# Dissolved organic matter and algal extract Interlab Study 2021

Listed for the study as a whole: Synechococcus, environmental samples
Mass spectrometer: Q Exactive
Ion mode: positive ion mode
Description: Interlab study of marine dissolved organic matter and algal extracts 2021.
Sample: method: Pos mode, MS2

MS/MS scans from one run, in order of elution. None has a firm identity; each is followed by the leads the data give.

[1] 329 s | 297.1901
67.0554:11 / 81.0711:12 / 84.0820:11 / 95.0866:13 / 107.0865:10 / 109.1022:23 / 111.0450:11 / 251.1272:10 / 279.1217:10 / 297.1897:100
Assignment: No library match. Formula: undetermined. By mass alone: 111.0450 C6H7O2+, 109.1022 C8H13+, 107.0865 C8H11+, 95.0866 C7H11+, 84.0820 C5H10N+, 81.0711 C6H9+, 67.0554 C5H7+. Possible markers: 84.0820 (lysine or pipecolate immonium).

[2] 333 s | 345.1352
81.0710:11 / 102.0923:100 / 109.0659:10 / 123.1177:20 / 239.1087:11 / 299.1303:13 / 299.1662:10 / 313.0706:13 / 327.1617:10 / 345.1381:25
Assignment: Likely formula C19H20O6 ([M+H]+, ion C19H21O6+).

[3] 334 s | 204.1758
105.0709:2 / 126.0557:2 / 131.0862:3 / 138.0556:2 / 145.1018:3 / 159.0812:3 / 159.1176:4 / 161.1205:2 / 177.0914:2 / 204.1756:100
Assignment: Composition C14H22N+; not identified further.

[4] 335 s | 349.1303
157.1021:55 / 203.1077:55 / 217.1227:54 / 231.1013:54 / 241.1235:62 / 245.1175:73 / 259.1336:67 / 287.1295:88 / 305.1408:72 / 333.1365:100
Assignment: Likely formula C18H20O7 ([M+H]+, ion C18H21O7+).

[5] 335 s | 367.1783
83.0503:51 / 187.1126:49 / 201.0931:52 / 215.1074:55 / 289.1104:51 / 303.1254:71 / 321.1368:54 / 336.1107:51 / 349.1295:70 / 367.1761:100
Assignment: Ion formula probably C19H27O7+.

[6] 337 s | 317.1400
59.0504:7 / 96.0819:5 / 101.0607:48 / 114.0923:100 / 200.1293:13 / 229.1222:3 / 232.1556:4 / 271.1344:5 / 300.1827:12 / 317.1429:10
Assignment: Ion formula probably C18H21O5+. This scan alone may not settle the call. Some main peaks are unassigned, so the spectrum may be mixed.

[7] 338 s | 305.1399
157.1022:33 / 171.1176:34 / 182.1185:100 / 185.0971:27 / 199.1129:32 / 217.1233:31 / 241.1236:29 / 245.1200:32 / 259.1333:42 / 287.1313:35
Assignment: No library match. Formula: undetermined. Losses from the precursor: CH2O2 to 259.1333, C2H4O2 to 245.1200, CH2O2 + H2O to 241.1236. By mass alone: 171.1176 C13H15+, 157.1022 C12H13+.

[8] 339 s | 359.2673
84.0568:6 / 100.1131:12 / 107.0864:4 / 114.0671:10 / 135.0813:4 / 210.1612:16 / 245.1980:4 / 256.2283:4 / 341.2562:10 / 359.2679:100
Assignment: Ion formula probably C17H35N4O4+.
